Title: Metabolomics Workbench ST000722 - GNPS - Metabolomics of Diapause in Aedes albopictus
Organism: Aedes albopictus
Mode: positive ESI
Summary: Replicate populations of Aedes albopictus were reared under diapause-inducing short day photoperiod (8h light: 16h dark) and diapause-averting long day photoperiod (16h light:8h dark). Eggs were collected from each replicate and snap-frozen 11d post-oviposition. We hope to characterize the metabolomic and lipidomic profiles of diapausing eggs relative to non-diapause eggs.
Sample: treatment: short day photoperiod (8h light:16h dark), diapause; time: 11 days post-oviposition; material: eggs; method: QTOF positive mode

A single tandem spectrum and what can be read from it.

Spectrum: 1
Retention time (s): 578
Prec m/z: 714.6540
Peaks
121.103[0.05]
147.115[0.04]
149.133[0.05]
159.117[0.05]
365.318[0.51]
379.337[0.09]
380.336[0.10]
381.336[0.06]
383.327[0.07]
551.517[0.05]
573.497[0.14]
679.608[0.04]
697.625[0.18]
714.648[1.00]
Best ion formula, uncertain: C43H86NO6+. The selected precursor is its M+2 isotope peak.
